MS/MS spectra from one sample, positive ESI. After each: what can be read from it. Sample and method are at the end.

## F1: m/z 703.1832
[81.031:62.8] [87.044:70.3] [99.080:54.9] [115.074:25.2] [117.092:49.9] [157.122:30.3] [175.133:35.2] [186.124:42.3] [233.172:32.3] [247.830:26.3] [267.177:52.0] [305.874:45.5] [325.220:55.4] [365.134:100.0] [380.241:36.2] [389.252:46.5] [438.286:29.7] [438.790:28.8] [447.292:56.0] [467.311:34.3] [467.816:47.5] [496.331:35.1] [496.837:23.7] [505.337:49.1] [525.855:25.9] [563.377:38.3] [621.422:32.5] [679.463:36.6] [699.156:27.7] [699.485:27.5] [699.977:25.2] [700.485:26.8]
Low-mass fragments fit 117.092 C6H13O2+, 87.044 C4H7O2+. Formula: undetermined. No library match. It comes off at 631 s.

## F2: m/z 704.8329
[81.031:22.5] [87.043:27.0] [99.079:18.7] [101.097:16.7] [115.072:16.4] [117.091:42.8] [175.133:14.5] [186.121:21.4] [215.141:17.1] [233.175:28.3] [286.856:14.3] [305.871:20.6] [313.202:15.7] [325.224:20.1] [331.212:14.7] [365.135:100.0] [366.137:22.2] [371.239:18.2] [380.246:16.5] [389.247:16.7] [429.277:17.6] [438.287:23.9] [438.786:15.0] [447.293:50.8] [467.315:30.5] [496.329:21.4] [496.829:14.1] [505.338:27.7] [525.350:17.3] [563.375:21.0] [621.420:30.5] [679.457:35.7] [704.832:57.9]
Low-mass fragments fit 101.097 C6H13O+, 87.043 C4H7O2+. Formula: undetermined. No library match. It comes off at 631 s.

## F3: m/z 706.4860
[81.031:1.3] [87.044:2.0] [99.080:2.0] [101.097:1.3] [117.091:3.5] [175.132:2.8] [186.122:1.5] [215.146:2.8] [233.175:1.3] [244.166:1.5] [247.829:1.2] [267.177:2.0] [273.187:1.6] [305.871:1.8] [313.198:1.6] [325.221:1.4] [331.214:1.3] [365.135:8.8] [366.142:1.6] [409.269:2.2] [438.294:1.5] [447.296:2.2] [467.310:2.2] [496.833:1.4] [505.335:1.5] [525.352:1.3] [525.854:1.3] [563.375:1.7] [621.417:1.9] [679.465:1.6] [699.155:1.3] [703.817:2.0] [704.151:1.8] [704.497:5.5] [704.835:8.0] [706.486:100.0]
Low-mass fragments fit 117.091 C6H13O2+, 101.097 C6H13O+, 99.080 C6H11O+, 87.044 C4H7O2+. Formula: undetermined. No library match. It comes off at 632 s.

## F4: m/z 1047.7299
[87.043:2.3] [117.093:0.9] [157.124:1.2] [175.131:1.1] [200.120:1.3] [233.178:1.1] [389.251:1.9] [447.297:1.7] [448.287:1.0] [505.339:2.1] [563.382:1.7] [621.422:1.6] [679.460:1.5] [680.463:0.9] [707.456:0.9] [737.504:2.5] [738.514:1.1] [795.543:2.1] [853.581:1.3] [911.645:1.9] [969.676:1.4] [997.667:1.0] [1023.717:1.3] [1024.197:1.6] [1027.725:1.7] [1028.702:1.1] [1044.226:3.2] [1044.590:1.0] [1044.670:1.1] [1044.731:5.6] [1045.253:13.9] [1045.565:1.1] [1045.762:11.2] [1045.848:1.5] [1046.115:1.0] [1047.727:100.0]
Mass differences fit HF to 1027.725. Low-mass fragments fit 87.043 C4H7O2+. Formula: undetermined. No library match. It comes off at 632 s.

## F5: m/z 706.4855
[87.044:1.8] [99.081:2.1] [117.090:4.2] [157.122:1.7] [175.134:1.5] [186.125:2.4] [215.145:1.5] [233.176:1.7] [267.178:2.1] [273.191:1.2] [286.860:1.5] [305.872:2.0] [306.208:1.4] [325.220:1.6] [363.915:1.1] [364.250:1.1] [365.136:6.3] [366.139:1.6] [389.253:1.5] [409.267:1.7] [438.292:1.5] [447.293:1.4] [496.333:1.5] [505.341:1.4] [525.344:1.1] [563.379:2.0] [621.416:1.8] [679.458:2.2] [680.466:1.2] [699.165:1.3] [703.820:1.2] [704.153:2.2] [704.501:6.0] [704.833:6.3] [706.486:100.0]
Low-mass fragments fit 99.081 C6H11O+, 87.044 C4H7O2+. Formula: undetermined. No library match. It comes off at 633 s.

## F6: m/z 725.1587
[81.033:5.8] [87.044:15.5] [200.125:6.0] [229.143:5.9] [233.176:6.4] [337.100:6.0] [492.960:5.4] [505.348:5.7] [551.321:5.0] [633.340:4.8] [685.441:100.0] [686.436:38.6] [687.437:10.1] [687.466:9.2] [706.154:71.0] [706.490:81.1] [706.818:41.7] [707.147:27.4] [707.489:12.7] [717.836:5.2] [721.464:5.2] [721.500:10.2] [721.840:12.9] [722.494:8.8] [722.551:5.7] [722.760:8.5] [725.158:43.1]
Mass differences fit H2O to 707.147. Low-mass fragments fit 87.044 C4H7O2+. Formula: undetermined. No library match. It comes off at 636 s.

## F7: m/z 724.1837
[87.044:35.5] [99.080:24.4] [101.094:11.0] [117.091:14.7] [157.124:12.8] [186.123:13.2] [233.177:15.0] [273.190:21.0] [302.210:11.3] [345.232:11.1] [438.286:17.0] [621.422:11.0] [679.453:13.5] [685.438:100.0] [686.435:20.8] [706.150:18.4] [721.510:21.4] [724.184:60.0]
Low-mass fragments fit 117.091 C6H13O2+, 87.044 C4H7O2+. Formula: undetermined. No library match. It comes off at 645 s.

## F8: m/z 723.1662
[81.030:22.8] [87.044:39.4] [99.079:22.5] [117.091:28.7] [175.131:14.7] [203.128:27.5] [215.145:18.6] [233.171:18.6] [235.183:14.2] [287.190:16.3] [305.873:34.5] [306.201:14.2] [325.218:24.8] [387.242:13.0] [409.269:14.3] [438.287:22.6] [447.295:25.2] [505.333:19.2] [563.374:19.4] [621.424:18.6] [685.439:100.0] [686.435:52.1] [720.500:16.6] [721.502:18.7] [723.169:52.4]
Low-mass fragments fit 117.091 C6H13O2+, 87.044 C4H7O2+. Formula: undetermined. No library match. It comes off at 646 s.

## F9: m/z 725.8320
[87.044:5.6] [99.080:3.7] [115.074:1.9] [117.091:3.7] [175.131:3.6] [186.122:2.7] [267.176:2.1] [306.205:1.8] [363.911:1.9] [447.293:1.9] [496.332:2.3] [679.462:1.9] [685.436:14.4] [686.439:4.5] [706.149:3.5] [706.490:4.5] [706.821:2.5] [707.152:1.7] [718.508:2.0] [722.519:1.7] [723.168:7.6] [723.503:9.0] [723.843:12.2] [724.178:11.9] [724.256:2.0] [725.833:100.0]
Low-mass fragments fit 117.091 C6H13O2+, 87.044 C4H7O2+. Formula: undetermined. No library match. It comes off at 646 s.

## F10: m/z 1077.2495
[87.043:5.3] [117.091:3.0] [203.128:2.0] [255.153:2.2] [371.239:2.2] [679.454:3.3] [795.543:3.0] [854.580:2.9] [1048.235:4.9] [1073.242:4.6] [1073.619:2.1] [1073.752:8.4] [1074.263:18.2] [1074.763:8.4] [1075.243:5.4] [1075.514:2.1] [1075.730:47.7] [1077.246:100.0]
Low-mass fragments fit 117.091 C6H13O2+, 87.043 C4H7O2+. Formula: undetermined. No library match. It comes off at 647 s.

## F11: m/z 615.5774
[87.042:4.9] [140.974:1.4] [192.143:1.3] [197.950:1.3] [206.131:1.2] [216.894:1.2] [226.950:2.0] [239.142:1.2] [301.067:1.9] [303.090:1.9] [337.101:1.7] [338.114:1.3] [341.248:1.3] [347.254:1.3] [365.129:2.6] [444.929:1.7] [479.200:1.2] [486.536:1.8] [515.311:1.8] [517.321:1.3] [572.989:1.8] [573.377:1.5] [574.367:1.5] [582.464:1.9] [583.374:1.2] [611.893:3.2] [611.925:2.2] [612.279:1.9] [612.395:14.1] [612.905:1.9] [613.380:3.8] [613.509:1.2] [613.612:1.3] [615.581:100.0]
Ion formula probably C38H76N2NaO2+. Another ion of the same compound would help confirm this. It comes off at 649 s.

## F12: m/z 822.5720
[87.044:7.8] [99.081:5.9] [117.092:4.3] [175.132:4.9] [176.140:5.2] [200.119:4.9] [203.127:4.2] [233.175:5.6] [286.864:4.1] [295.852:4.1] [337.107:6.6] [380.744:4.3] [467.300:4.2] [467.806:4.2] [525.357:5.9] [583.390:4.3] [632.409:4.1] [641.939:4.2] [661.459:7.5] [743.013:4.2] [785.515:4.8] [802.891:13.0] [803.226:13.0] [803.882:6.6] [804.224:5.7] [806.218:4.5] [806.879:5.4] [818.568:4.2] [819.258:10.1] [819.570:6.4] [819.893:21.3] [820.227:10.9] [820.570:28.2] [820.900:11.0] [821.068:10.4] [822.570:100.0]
Low-mass fragments fit 117.092 C6H13O2+, 87.044 C4H7O2+. Formula: undetermined. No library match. It comes off at 649 s.

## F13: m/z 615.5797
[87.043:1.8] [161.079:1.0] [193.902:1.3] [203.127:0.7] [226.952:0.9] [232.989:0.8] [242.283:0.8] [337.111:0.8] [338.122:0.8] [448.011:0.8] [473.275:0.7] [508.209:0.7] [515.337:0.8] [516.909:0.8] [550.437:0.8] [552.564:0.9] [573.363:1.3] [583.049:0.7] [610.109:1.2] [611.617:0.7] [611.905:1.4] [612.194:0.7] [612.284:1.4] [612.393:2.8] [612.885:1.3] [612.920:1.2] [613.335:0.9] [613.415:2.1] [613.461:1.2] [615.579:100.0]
Ion formula probably C38H76N2NaO2+. Another ion of the same compound would help confirm this. It comes off at 650 s.

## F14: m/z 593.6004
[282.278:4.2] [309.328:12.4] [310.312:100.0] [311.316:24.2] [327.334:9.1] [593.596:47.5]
Tentatively CCCCCCCCCCCCCCCCCC(=O)NCCNC(=O)CCCCCCCCCCCCCCCCC or a related isomer (C38H76N2O2, [M+H]+). A better scan would help confirm this. Estimated probability 0.62. It comes off at 652 s.
Candidates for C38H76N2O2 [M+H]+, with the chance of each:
CCCCCCCCCCCCCCCCCC(=O)NCCNC(=O)CCCCCCCCCCCCCCCCC 62%
CC(C)CCCCCCCCCCCCCCC(=O)NCCNC(=O)CCCCCCCCCCCCCCC(C)C 7%
none of these 31%

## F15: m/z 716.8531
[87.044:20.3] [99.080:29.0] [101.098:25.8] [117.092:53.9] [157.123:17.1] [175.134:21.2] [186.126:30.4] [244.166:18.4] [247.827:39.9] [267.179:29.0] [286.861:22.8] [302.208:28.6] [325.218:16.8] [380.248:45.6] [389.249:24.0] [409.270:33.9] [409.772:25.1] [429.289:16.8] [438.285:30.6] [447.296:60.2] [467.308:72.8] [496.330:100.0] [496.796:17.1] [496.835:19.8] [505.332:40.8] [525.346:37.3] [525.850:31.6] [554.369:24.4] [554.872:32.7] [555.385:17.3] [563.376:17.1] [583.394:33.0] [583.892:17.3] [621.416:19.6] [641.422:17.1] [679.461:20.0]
Low-mass fragments fit 157.123 C9H17O2+, 117.092 C6H13O2+, 87.044 C4H7O2+. Formula: undetermined. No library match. It comes off at 652 s.

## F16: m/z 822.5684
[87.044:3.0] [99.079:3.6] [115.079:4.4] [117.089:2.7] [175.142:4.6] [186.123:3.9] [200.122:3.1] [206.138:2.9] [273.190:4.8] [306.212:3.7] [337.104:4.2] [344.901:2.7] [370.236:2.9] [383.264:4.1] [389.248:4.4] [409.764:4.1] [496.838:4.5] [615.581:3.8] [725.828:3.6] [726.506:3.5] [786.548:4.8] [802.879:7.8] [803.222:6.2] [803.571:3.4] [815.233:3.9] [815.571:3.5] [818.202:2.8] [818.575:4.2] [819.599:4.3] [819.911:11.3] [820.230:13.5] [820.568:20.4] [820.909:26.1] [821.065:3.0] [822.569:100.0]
Mass differences fit 2 H2O to 786.548. Low-mass fragments fit 87.044 C4H7O2+. Formula: undetermined. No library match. It comes off at 653 s.

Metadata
Species: Homo sapiens
Mass spectrometer: maXis
Sample: material: feces
Study: Danone fermentation study
